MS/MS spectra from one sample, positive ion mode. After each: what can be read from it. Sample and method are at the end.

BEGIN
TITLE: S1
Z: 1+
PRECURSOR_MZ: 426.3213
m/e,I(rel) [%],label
81.0699,26,C6H9+
95.0855,33,C7H11+
107.0855,24,C8H11+
119.0855,23,C9H11+
133.1009,26,C10H13+
145.1011,28,C11H13+
147.1168,23,C11H15+
159.1167,36,C12H15+
161.1323,35,C12H17+
173.1324,34,C13H17+
187.1479,32,C14H19+
337.2531,40,C24H33O+ (loss of H11NO4)
355.2632,100,C24H35O2+ (loss of H9NO3)
373.2738,35,C24H37O3+ (loss of 2 H2O + NH3)
END
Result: Likely Muricholic acid, CC(CCC(=O)O)C1CCC2C3C(O)C(O)C4CC(O)CCC4(C)C3CCC12C (C24H40O5, [M+NH4]+). Class: Steroids and steroid derivatives. Estimated probability 0.72. RT = 4.6 min.
Candidates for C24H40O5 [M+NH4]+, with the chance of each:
  Muricholic acid, CC(CCC(=O)O)C1CCC2C3C(O)C(O)C4CC(O)CCC4(C)C3CCC12C: 0.72
  CC(CCC(=O)O)C1CCC2C3C(O)CC4CC(O)CCC4(C)C3C(O)CC12C: 0.05
  other: 0.23

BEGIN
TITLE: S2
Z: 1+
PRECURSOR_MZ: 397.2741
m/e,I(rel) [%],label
81.0699,12,C6H9+
93.0699,7,C7H9+
95.0853,13,C7H11+
105.0699,13,C8H9+
107.0855,15,C8H11+
119.0854,12,C9H11+
121.1011,10,C9H13+
131.0853,7,C10H11+
135.1169,12,C10H15+
147.1164,11,C11H15+
159.1168,100,C12H15+
161.1324,21,C12H17+
173.1322,17,C13H17+
397.2702,49,precursor
END
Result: Best ion formula, uncertain: C26H37O3+. Estimated probability 0.58. RT = 4.8 min

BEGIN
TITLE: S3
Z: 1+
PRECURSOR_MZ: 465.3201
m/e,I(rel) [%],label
75.0264,42,
81.0699,8,C6H9+
85.0648,7,C5H9O+
92.0528,6,
95.0854,20,C7H11+
119.0852,7,C9H11+
126.0220,17,
145.1012,7,C11H13+
251.1792,69,C19H23+
269.1894,100,
270.1926,7,
287.1997,58,C19H27O2+
305.2104,96,C19H29O3+
447.3100,34,C27H43O5+ (loss of H2O)
END
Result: C27H45O6+; most likely C27H44O6 as [M+H]+. No structure assigned. Class: Steroids and steroid derivatives. Estimated probability 0.89. RT = 4.9 min

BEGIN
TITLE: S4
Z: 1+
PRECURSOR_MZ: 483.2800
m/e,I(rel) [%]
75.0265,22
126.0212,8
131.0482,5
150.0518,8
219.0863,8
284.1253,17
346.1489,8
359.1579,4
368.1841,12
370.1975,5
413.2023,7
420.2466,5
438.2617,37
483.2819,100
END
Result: No confident match or formula. RT = 4.7 min

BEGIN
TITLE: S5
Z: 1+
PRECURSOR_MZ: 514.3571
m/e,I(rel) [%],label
59.0496,100,C3H7O+
86.0964,7,
103.0751,14,C5H11O2+
104.1068,8,
112.1120,63,
116.0702,14,
117.0906,7,C6H13O2+
131.0700,88,C6H11O3+
133.9594,6,
146.0963,10,
259.1801,80,
287.1743,61,
359.8159,6,
494.0376,7,
END
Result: Best ion formula, uncertain: C24H52NO10+. Estimated probability 0.82. RT = 4.7 min

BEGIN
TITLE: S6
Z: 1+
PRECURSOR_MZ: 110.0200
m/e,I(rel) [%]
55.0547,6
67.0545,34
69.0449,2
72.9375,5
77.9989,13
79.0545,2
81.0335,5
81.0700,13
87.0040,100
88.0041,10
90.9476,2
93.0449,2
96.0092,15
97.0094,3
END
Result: No annotation. RT = 4.8 min

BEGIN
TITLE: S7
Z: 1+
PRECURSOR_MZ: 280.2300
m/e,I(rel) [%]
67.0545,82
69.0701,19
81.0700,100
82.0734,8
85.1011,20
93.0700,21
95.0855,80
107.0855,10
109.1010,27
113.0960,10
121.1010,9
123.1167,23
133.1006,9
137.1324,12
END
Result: Fragments with one fitting formula: 69.0701 C5H9+, 67.0545 C5H7+. RT = 4.6 min

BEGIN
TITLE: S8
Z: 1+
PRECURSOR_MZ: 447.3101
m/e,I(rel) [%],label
95.0857,9,C7H11+
107.0857,10,C8H11+
119.0855,10,C9H11+
121.1013,9,C9H13+
129.0551,7,C6H9O3+
145.1010,10,C11H13+
161.1325,7,C12H17+
171.1172,8,C13H15+
211.1489,8,C16H19+
253.1948,75,C19H25+
269.1903,11,C19H25O+
271.2055,73,C19H27O+
289.2153,100,C19H29O2+
290.2174,7,
END
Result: C27H43O5+; most likely C27H42O5 as [M+H]+. No structure assigned. Class: Steroids and steroid derivatives. Estimated probability 0.83. RT = 4.6 min

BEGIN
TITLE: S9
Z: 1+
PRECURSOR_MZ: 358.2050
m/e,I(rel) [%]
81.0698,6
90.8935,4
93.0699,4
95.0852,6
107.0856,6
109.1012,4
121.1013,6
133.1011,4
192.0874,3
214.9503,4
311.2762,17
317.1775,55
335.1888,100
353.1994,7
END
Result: Fragments with one fitting formula: 121.1013 C9H13+, 107.0856 C8H11+, 95.0852 C7H11+, 81.0698 C6H9+. RT = 4.8 min

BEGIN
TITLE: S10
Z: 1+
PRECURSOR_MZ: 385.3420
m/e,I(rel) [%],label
67.0546,12,C5H7+
72.0811,56,C4H10N+
81.0701,10,C6H9+
83.0855,9,C6H11+
95.0854,29,C7H11+
109.1012,15,C8H13+
113.0957,14,C7H13O+
121.1010,26,C9H13+
135.1166,12,C10H15+
350.3047,89,C22H40NO2+ (loss of H2O + NH3)
362.1786,8,
367.2982,13,
367.3341,100,
385.3432,31,precursor
END
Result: C22H45N2O3+; most likely C22H44N2O3 as [M+H]+. No structure assigned. Estimated probability 0.76. RT = 4.9 min

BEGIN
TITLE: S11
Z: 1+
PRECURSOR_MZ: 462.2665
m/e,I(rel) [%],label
126.0218,100,C2H8NO3S+
157.1009,18,C12H13+
159.1171,21,C12H15+
185.1323,16,C14H17+
199.1479,22,C15H19+
208.0640,27,C7H14NO4S+
209.1324,49,C16H17+
213.1632,20,C16H21+
227.1431,32,C16H19O+
227.1785,18,C17H23+
241.1952,15,C18H25+
319.2414,50,C24H31+
337.2522,87,C24H33O+
462.2664,67,precursor
END
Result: Best ion formula, uncertain: C26H40NO4S+. Estimated probability 0.64. RT = 4.6 min

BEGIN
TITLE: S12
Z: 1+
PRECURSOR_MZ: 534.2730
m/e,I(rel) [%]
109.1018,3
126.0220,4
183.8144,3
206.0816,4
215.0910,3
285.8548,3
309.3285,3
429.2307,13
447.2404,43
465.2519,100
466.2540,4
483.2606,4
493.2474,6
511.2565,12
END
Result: Tentative formulas, best first: C25H44NO9S+, score 0.19. RT = 4.7 min

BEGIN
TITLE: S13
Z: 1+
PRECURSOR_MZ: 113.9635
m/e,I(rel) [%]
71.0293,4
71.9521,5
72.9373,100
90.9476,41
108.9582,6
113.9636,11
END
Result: Reads as iron adduct ion (FeC2H4NO+). Estimated probability 0.97. RT = 4.9 min

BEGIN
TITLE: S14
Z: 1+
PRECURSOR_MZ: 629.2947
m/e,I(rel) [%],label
91.1179,3,
106.9086,3,
171.0658,4,
188.0678,5,C9H11NNaO2+
202.0834,7,C10H13NNaO2+
295.1407,8,
313.1516,100,
381.1419,31,C19H22N2NaO5+
618.0240,4,
629.2911,19,precursor
END
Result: C33H42N4NaO7+; most likely C33H42N4O7 as [M+Na]+. No structure assigned. Class: Tetrapyrroles and derivatives. Estimated probability 0.81. RT = 4.5 min

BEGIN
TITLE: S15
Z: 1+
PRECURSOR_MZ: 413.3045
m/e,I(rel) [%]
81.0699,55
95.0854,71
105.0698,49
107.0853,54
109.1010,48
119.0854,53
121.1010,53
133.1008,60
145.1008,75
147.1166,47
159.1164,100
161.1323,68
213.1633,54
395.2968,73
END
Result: Fragments with one fitting formula: 161.1323 C12H17+, 159.1164 C12H15+, 147.1166 C11H15+, 145.1008 C11H13+, 133.1008 C10H13+, 121.1010 C9H13+, 119.0854 C9H11+, 109.1010 C8H13+, 107.0853 C8H11+, 105.0698 C8H9+, 95.0854 C7H11+, 81.0699 C6H9+. RT = 4.6 min

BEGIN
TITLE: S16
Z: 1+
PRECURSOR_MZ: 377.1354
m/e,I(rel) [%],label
51.0742,3,
56.9315,2,
81.0699,4,C6H9+
95.0852,5,C7H11+
176.9367,3,
185.1334,3,
201.1641,3,
257.0779,5,C13H14NaO4+
377.1353,100,precursor
END
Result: [M+Na]+ of C21H22O5; best candidate, uncertain: isoxanthohumol, COc1cc(O)c(CC=C(C)C)c2c1C(=O)CC(c1ccc(O)cc1)O2. Estimated probability 0.55. RT = 4.7 min.
Candidates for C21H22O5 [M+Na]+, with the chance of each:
  isoxanthohumol, COc1cc(O)c(CC=C(C)C)c2c1C(=O)CC(c1ccc(O)cc1)O2: 0.55
  COc1cc(O)c(C(C)=C(C)C)c2c1C(=O)CC(c1ccc(O)cc1)O2: 0.08
  6-Methyl-8-prenylnaringenin, CC(C)=CCc1c(O)c(C)c(O)c2c1OC(c1ccc(O)cc1)CC2=O: 0.06
  Mundulea flavanone B, COc1cc(O)c2c(c1CC=C(C)C)OC(c1ccc(O)cc1)CC2=O: 0.06
  other: 0.25

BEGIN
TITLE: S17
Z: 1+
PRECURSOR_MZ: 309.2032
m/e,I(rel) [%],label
81.0698,5,C6H9+
93.0697,2,C7H9+
95.0854,3,C7H11+
105.0699,2,C8H9+
107.0852,2,C8H11+
109.1010,2,C8H13+
119.0852,3,C9H11+
133.1007,2,C10H13+
147.1166,3,C11H15+
161.1328,2,C12H17+
199.1486,3,C15H19+
228.0481,3,
291.1950,2,
309.2027,100,precursor
END
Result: Best ion formula, uncertain: C16H30NaO4+. This scan alone may not settle the call. Estimated probability 0.74. RT = 4.7 min

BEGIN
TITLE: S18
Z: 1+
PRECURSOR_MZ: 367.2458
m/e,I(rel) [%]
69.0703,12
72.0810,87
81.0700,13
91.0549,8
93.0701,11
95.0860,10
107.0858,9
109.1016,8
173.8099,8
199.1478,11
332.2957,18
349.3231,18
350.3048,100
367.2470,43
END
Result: Best ion formula, uncertain: C19H36NaO5+. This scan alone may not settle the call. RT = 4.9 min

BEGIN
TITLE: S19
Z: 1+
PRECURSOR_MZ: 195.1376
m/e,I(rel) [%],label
57.0704,76,C4H9+
71.9522,18,
93.0699,18,C7H9+
95.0854,44,C7H11+
109.1011,100,C8H13+ (loss of C4H6O2)
111.0804,54,C7H11O+ (loss of C5H8O)
113.9636,67,
125.0958,38,C8H13O+ (loss of C4H6O)
131.9743,24,
135.0438,32,
139.0752,33,C8H11O2+ (loss of C4H8)
149.1325,58,C11H17+ (loss of CH2O2)
167.1430,51,C11H19O+ (loss of CO)
195.1380,24,precursor
END
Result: C12H19O2+; most likely C12H18O2 as [M+H]+. No structure assigned. Estimated probability 0.73. RT = 4.8 min

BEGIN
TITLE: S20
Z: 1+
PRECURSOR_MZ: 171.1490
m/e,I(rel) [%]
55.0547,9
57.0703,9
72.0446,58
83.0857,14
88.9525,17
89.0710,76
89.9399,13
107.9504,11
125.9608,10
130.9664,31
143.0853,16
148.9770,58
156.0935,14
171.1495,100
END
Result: [M+H]+ of C9H18N2O; best candidate, uncertain: 3-Cyclohexyl-1,1-dimethylurea, CN(C)C(=O)NC1CCCCC1. RT = 4.9 min

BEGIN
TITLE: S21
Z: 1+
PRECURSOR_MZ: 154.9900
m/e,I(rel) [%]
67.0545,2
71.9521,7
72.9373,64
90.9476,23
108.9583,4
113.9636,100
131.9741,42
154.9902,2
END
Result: Likely inorganic or metal-containing ion. Estimated probability 0.80. RT = 4.6 min

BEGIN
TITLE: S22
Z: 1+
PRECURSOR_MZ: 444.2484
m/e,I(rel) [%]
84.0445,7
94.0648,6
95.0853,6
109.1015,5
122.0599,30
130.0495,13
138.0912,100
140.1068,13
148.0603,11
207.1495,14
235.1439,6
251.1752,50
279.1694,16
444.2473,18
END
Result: Tentative formulas, best first: C24H34N3O5+, score 0.75. Top candidate: [M+H]+ of C24H33N3O5. Under C24H34N3O5+: main product ions: 279.1694 C15H23N2O3+, 251.1752 C14H23N2O2+, 235.1439 C13H19N2O2+, 207.1495 C12H19N2O+, 148.0603 C5H10NO4+, 140.1068 C8H14NO+, 138.0912 C8H12NO+, 130.0495 C5H8NO3+, 122.0599 C7H8NO+, 109.1015 C8H13+, 95.0853 C7H11+, 94.0648 C6H8N+, 84.0445 C4H6NO+. RT = 4.7 min

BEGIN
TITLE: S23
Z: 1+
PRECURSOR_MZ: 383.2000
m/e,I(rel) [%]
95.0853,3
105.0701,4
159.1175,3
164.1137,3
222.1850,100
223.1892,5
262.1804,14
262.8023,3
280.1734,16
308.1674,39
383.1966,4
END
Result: Losses from the precursor: C2H5NO2 to 308.1674. Tentative formulas, best first: C19H31N2O4S+, score 0.08. RT = 4.8 min

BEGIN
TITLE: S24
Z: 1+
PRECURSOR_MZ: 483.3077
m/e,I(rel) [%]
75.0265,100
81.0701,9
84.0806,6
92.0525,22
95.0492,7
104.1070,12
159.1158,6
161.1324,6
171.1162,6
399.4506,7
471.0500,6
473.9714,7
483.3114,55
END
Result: Best ion formula, uncertain: C30H43O5+. This scan alone may not settle the call. Some main peaks are unassigned, so the spectrum may be mixed. RT = 4.9 min

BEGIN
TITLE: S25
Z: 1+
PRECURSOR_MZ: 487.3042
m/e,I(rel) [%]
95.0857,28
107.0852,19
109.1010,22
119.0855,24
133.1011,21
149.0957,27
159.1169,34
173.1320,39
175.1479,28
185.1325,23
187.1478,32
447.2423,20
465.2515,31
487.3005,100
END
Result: Tentative formulas, best first: C29H43O6+, score 0.88. Under C29H43O6+: fragments: 187.1478 C14H19+, 185.1325 C14H17+, 175.1479 C13H19+, 173.1320 C13H17+, 159.1169 C12H15+, 149.0957 C10H13O+, 133.1011 C10H13+, 119.0855 C9H11+, 109.1010 C8H13+, 107.0852 C8H11+, 95.0857 C7H11+. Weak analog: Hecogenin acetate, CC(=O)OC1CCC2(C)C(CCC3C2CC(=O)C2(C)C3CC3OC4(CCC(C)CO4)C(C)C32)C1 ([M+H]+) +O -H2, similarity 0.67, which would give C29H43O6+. RT = 4.5 min

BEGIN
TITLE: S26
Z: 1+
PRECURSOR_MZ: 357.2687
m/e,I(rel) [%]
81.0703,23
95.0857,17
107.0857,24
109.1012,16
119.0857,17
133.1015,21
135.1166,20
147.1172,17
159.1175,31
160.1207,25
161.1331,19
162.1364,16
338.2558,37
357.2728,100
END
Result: Fragments with one fitting formula: 147.1172 C11H15+, 135.1166 C10H15+, 133.1015 C10H13+, 119.0857 C9H11+, 109.1012 C8H13+, 107.0857 C8H11+, 95.0857 C7H11+, 81.0703 C6H9+. RT = 4.6 min

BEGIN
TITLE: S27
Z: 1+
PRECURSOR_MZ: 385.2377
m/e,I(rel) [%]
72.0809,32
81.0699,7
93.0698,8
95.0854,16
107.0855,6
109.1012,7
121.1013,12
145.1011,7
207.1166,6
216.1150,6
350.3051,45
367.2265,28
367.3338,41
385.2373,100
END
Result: The ion is C24H33O4+. This scan alone may not settle the call. RT = 4.9 min

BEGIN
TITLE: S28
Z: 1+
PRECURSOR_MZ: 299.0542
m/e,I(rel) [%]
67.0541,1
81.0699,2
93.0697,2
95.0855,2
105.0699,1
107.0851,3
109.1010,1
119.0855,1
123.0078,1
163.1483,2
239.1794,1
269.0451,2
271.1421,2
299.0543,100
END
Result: Best ion formula, uncertain: C16H11O6+. RT = 4.9 min

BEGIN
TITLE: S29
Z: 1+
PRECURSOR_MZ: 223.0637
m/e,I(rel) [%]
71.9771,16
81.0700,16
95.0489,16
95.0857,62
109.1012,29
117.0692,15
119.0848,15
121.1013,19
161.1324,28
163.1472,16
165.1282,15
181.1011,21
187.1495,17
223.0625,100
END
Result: Likely inorganic or metal-containing ion. This scan alone may not settle the call. Estimated probability 0.78. RT = 4.7 min

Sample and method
Species: Mus musculus
Mass spectrometer: Q Exactive
Preparation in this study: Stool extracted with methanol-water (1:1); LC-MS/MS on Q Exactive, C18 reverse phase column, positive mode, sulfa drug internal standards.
Sleep: ad libitum
Treatment: MV
Method: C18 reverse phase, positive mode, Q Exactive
Strain: C57BL/6N
Time: pre sleep deprivation
Latitude and longitude as deposited: 42.06 N, 87.67 W
Extract: methanol-water (1:1)
Material: stool
Title: ONR Primary - Stool
